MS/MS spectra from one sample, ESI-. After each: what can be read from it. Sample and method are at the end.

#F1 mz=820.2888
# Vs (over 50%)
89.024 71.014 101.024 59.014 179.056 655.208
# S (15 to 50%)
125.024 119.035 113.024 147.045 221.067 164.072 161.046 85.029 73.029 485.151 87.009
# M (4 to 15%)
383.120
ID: By mass alone: 161.046 C6H9O5-, 125.024 C6H5O3-, 119.035 C4H7O4-, 113.024 C5H5O3-, 101.024 C4H5O3-, 89.024 C3H5O3-, 87.009 C3H3O3-, 85.029 C4H5O2-, 73.029 C3H5O2-, 71.014 C3H3O2-, 59.014 C2H3O2-. Often a marker: 161.046 (hexose fragment), 113.024 (hexuronic acid or hexose fragment), 89.024 (lactate); isomers are possible. Collision energy 27.5.

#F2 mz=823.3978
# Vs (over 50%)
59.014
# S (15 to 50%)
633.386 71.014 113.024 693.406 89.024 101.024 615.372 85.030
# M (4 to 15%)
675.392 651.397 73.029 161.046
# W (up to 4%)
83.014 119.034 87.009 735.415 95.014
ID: Tentative composition C38H63O19-. (p = 0.56). Collision energy 27.5.
Peak assignments: 693.406 C34H61O14- | 651.397 C32H59O13- | 633.386 C32H57O12- | 615.372 C32H55O11- | 161.046 C6H9O5- | 113.024 C5H5O3- | 101.024 C4H5O3- | 89.024 C3H5O3- | 85.030 C4H5O2- | 73.029 C3H5O2- | 71.014 C3H3O2- | 59.014 C2H3O2-

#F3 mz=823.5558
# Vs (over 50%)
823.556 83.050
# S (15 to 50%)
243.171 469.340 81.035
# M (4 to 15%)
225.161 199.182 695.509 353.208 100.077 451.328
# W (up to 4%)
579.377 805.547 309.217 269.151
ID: By mass alone: 100.077 C5H10NO-, 83.050 C5H7O-, 81.035 C5H5O-. Collision energy 27.5.

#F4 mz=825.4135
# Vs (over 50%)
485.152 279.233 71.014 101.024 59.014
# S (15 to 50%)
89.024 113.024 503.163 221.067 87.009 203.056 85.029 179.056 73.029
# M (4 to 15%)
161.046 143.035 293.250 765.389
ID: By mass alone: 161.046 C6H9O5-, 143.035 C6H7O4-, 113.024 C5H5O3-, 101.024 C4H5O3-, 89.024 C3H5O3-, 87.009 C3H3O3-, 85.029 C4H5O2-, 73.029 C3H5O2-, 71.014 C3H3O2-, 59.014 C2H3O2-. Often a marker: 113.024 (hexuronic acid or hexose fragment), 89.024 (lactate); isomers are possible. Collision energy 27.5.

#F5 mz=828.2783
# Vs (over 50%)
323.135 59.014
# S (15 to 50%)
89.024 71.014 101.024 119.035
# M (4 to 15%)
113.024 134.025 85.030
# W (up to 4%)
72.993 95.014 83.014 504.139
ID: By mass alone: 119.035 C4H7O4-, 113.024 C5H5O3-, 101.024 C4H5O3-, 89.024 C3H5O3-, 85.030 C4H5O2-, 71.014 C3H3O2-, 59.014 C2H3O2-. Often a marker: 89.024 (lactate); isomers are possible. Collision energy 27.5.

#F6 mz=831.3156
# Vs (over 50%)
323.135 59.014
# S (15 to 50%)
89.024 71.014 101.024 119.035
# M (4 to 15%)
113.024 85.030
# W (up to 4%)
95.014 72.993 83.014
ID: By mass alone: 119.035 C4H7O4-, 113.024 C5H5O3-, 101.024 C4H5O3-, 89.024 C3H5O3-, 85.030 C4H5O2-, 71.014 C3H3O2-, 59.014 C2H3O2-. Often a marker: 89.024 (lactate); isomers are possible. Collision energy 27.5.

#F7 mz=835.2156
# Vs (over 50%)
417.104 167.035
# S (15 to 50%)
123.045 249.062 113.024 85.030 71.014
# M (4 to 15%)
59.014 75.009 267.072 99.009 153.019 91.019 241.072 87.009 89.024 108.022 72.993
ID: The ion at 417.104 would be the monomer if this is a proton-bound dimer. By mass alone: 123.045 C7H7O2-, 113.024 C5H5O3-, 99.009 C4H3O3-, 89.024 C3H5O3-, 87.009 C3H3O3-, 85.030 C4H5O2-, 75.009 C2H3O3-, 71.014 C3H3O2-, 59.014 C2H3O2-. Often a marker: 113.024 (hexuronic acid or hexose fragment); isomers are possible. Collision energy 27.5.

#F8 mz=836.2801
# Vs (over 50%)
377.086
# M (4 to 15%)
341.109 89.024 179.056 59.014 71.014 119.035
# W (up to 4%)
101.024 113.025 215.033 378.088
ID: By mass alone: 89.024 C3H5O3-, 59.014 C2H3O2-. Collision energy 27.5.

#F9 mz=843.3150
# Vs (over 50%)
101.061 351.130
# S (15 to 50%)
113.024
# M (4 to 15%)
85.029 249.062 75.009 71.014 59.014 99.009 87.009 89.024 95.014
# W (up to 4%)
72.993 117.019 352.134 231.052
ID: By mass alone: 113.024 C5H5O3-, 101.061 C5H9O2-, 99.009 C4H3O3-, 87.009 C3H3O3-, 85.029 C4H5O2-, 75.009 C2H3O3-, 71.014 C3H3O2-, 59.014 C2H3O2-. Often a marker: 113.024 (hexuronic acid or hexose fragment); isomers are possible. Collision energy 27.5.

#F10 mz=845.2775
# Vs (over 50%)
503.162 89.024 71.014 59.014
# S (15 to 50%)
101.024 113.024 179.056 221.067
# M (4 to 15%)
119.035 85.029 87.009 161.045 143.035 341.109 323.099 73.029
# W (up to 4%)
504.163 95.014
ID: By mass alone: 161.045 C6H9O5-, 143.035 C6H7O4-, 119.035 C4H7O4-, 113.024 C5H5O3-, 101.024 C4H5O3-, 89.024 C3H5O3-, 87.009 C3H3O3-, 85.029 C4H5O2-, 71.014 C3H3O2-, 59.014 C2H3O2-. Often a marker: 113.024 (hexuronic acid or hexose fragment), 89.024 (lactate); isomers are possible. Collision energy 27.5.

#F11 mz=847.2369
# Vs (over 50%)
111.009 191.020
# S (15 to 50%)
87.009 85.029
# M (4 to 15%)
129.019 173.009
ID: By mass alone: 129.019 C5H5O4-, 111.009 C5H3O3-, 87.009 C3H3O3-, 85.029 C4H5O2-. Collision energy 27.5.

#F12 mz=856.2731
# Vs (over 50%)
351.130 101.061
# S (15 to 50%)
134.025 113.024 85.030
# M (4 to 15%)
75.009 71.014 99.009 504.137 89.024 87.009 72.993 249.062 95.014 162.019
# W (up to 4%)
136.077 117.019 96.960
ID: By mass alone: 113.024 C5H5O3-, 101.061 C5H9O2-, 99.009 C4H3O3-, 89.024 C3H5O3-, 87.009 C3H3O3-, 85.030 C4H5O2-, 75.009 C2H3O3-, 72.993 C2HO3-, 71.014 C3H3O2-. Often a marker: 113.024 (hexuronic acid or hexose fragment); isomers are possible. Collision energy 27.5.

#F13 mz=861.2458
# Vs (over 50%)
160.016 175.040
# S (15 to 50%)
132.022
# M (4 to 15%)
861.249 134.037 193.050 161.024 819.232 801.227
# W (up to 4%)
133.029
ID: [M-H]- of C40H46O21; a weak lead is COc1cc(C=CC(=O)OCC2OC(COC(C)=O)(OC3OC(COC(C)=O)C(OC(C)=O)C(OC(C)=O)C3O)C(OC(=O)C=Cc3ccc(O)c(OC)c3)C2O)ccc1O or something close to it. Likely class: Carboxylic acids and derivatives. (p = 0.53). Collision energy 27.5.
Peak assignments: 861.249 C40H45O21- precursor | 819.232 C38H43O20- | 193.050 C10H9O4- | 175.040 C10H7O3- | 161.024 C9H5O3- | 134.037 C8H6O2-•

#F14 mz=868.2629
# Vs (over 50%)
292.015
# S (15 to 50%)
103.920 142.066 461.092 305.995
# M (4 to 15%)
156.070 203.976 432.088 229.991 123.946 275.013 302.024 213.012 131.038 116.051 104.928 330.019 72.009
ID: By mass alone: 142.066 C10H8N-, 116.051 C8H6N-. Collision energy 27.5.

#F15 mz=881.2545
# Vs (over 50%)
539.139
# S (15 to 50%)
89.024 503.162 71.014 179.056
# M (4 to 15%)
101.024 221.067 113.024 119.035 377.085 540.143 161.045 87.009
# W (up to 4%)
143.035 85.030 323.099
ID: By mass alone: 119.035 C4H7O4-, 113.024 C5H5O3-, 101.024 C4H5O3-, 89.024 C3H5O3-, 71.014 C3H3O2-. Often a marker: 89.024 (lactate); isomers are possible. Collision energy 27.5.

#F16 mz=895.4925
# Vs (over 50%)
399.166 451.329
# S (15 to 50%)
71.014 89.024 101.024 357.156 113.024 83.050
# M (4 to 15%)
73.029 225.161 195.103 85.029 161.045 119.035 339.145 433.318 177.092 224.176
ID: By mass alone: 161.045 C6H9O5-, 119.035 C4H7O4-, 113.024 C5H5O3-, 101.024 C4H5O3-, 89.024 C3H5O3-, 85.029 C4H5O2-, 83.050 C5H7O-, 73.029 C3H5O2-, 71.014 C3H3O2-. Often a marker: 113.024 (hexuronic acid or hexose fragment), 89.024 (lactate); isomers are possible. Collision energy 27.5.

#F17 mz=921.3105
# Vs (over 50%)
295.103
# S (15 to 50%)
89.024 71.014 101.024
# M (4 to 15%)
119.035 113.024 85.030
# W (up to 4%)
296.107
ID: By mass alone: 119.035 C4H7O4-, 113.024 C5H5O3-, 101.024 C4H5O3-, 89.024 C3H5O3-, 85.030 C4H5O2-, 71.014 C3H3O2-. Often a marker: 89.024 (lactate); isomers are possible. Collision energy 27.5.

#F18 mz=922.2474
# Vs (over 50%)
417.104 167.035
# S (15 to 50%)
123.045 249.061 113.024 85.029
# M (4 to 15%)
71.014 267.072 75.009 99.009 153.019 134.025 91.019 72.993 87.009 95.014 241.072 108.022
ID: By mass alone: 123.045 C7H7O2-, 113.024 C5H5O3-, 99.009 C4H3O3-, 85.029 C4H5O2-, 75.009 C2H3O3-, 71.014 C3H3O2-. Often a marker: 113.024 (hexuronic acid or hexose fragment); isomers are possible. Collision energy 27.5.

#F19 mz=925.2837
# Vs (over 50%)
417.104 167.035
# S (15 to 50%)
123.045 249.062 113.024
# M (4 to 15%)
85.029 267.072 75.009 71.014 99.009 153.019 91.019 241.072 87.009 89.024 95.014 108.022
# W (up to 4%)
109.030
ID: By mass alone: 123.045 C7H7O2-, 113.024 C5H5O3-, 99.009 C4H3O3-, 85.029 C4H5O2-, 75.009 C2H3O3-, 71.014 C3H3O2-. Often a marker: 113.024 (hexuronic acid or hexose fragment); isomers are possible. Collision energy 27.5.

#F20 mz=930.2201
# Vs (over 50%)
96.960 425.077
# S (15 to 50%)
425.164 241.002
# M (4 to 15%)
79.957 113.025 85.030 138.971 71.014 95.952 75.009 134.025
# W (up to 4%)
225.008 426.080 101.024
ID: By mass alone: 113.025 C5H5O3-, 85.030 C4H5O2-, 71.014 C3H3O2-. Collision energy 27.5.

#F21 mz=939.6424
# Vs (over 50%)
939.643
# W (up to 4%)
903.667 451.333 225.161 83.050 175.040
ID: Precursor loses HCl to 903.667. By mass alone: 83.050 C5H7O-. Collision energy 27.5.

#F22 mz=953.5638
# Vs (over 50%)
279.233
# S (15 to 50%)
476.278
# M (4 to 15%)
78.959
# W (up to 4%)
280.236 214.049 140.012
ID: Tentative composition C46H87N2O14P2-. Likely class: Glycerophospholipids. (p = 0.84). Collision energy 27.5.
Peak assignments: 279.233 C18H31O2- | 78.959 O3P-

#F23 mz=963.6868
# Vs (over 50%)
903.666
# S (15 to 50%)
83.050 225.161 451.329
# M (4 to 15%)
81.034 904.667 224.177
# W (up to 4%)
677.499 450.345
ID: Tentatively O=C1CCCCC(=O)NCCCCCCNC(=O)CCCCC(=O)NCCCCCCNC(=O)CCCCC(=O)NCCCCCCNC(=O)CCCCC(=O)NCCCCCCN1 (C48H88N8O8, [M+CH3COO]-). (p = 0.67). Collision energy 27.5.
Peak assignments: 903.666 C48H87N8O8- | 225.161 C12H21N2O2- | 224.177 C12H22N3O- | 83.050 C5H7O- | 81.034 C5H5O-
Chance of each structure for C48H88N8O8 [M+CH3COO]-: O=C1CCCCC(=O)NCCCCCCNC(=O)CCCCC(=O)NCCCCCCNC(=O)CCCCC(=O)NCCCCCCNC(=O)CCCCC(=O)NCCCCCCN1 (0.67) | other (0.33)

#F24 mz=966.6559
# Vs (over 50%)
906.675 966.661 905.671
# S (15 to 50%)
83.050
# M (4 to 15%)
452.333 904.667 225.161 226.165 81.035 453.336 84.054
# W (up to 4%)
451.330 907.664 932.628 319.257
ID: By mass alone: 83.050 C5H7O-, 81.035 C5H5O-. Collision energy 27.5.

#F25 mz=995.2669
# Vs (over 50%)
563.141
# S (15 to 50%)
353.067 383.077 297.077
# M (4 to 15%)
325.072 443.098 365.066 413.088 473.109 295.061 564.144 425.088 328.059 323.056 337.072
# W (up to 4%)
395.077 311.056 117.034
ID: Tentative composition C44H51O26-. (p = 0.88). Collision energy 27.5.
Peak assignments: 563.141 C26H27O14- | 473.109 C23H21O11- | 443.098 C22H19O10- | 425.088 C22H17O9- | 413.088 C21H17O9- | 383.077 C20H15O8- | 365.066 C20H13O7- | 353.067 C19H13O7- | 337.072 C19H13O6- | 325.072 C18H13O6- | 323.056 C18H11O6- | 297.077 C17H13O5- | 295.061 C17H11O5-

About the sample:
Source given for the study: Triticum aestivum
Acquired on: Q Exactive
Project: Reference metabolome of Triticum aestivum, several tissues, redundant spectra removed
